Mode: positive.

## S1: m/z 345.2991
57.0720 (5), 253.2524 (23, C17H33O+ loss of C3H8O3), 271.2601 (5), 327.2889 (100, C20H39O3+ loss of H2O), 328.0827 (9), 345.2988 (39, precursor)
Annotation: Tentatively the lipid MG 17:0 (C20H40O4, [M+H]+). (p = 0.62). RT = 3.2 min

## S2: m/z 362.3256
253.2520 (28, C17H33O+), 271.2617 (8, C17H35O2+ loss of C3H9NO2), 327.2886 (100, C20H39O3+ loss of H2O + NH3), 345.2986 (55, C20H41O4+ loss of NH3), 362.3261 (16, precursor)
Annotation: Likely the lipid MG 17:0 (C20H40O4, [M+NH4]+). (p = 0.83). RT = 3.2 min

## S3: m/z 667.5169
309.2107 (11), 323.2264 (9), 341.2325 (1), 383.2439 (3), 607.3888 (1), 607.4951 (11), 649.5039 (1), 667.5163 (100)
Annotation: Losses from the precursor: C2H4O2 to 607.4951. Ranked ion formulas (unconfirmed): C36H77O6P2+ (94% of fragment height). The first would be C36H76O6P2 as [M+H]+. If C36H77O6P2+: fragments: 649.5039 C36H75O5P2+, 607.4951 C34H73O4P2+, 383.2439 C18H41O4P2+. RT = 3.3 min

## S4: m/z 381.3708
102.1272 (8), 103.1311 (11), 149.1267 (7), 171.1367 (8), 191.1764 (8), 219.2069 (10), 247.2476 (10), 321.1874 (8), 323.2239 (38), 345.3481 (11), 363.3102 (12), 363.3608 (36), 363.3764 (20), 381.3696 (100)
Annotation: Losses from the precursor: H2O to 363.3608, 2 H2O to 345.3481. By mass alone: 102.1272 C6H16N+. RT = 3.2 min

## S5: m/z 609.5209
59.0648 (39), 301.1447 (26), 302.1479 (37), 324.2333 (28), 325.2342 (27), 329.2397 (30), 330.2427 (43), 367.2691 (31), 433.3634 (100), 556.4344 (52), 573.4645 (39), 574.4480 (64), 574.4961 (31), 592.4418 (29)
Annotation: Ion formula probably C36H69N2O5+. This ion alone may not settle the call. RT = 3.2 min

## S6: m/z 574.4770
149.0228 (49, C8H5O3+), 205.0856 (37, C12H13O3+), 279.1582 (100, C16H23O4+), 296.1841 (5, C16H26NO4+), 515.3077 (8), 557.4562 (16, C36H61O4+ loss of NH3)
Annotation: Ion formula probably C36H64NO4+. (p = 0.65). RT = 3.3 min

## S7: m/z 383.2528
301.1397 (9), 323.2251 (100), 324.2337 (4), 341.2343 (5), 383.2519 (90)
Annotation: Ion formula probably C20H40KO4+. This ion alone may not settle the call. RT = 3.2 min

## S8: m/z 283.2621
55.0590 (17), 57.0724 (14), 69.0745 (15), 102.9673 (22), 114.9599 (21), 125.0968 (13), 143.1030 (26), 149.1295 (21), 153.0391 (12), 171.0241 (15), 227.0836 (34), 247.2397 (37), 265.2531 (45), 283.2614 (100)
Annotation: C18H35O2+; most likely C18H34O2 as [M+H]+. No structure assigned. RT = 3.1 min

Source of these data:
Organism or sample type: Homo sapiens
Material: serum
Clinical group: fatty liver disease (NAFLD)
Time: 12 months
Method: positive mode QTOF
Treatment: subcutaneous leptin
Study: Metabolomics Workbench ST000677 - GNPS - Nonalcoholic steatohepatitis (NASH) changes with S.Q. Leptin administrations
